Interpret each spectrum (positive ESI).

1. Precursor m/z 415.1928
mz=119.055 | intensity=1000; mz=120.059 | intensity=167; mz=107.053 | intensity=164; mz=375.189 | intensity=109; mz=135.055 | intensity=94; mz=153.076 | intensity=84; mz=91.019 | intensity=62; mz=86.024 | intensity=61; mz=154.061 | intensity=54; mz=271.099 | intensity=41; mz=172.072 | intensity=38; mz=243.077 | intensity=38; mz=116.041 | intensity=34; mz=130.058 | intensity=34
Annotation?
By mass alone: 154.061 C6H8N3O2+, 153.076 C5H13O5+, 135.055 C7H7N2O+. No formula scored well. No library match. Retention 276 s.

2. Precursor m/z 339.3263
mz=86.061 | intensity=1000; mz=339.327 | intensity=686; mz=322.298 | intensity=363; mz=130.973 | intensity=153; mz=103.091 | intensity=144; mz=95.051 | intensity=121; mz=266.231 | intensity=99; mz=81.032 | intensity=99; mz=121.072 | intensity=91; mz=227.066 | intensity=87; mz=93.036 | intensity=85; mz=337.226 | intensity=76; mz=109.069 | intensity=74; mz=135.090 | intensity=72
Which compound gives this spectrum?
Neutral losses: NH3 to 322.298. No formula scored well. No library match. Retention 286 s.

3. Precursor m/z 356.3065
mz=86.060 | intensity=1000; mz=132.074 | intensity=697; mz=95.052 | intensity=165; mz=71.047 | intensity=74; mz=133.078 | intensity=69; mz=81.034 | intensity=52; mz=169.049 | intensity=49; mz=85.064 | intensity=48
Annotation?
By mass alone: 86.060 C4H8NO+, 81.034 C5H5O+. No formula scored well. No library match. Retention 355 s.

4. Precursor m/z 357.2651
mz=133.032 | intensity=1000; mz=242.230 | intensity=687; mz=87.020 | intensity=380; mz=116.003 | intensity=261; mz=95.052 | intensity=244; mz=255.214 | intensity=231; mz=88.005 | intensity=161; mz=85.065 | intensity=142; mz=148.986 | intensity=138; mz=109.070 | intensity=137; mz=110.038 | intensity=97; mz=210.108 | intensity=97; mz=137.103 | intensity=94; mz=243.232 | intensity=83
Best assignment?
By mass alone: 85.065 C5H9O+. No formula scored well. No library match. Retention 301 s.

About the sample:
Study organism: Skin microbe isolates
Instrument: impact HD
Study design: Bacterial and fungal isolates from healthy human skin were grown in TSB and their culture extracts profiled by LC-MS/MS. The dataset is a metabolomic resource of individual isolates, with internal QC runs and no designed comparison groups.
Medium: TSB
Extract: SPE HLB, 100% MeOH elution
Material: culture extract of skin isolate
Setting: human skin isolate
Title: Human Skin Microbiome Isolates
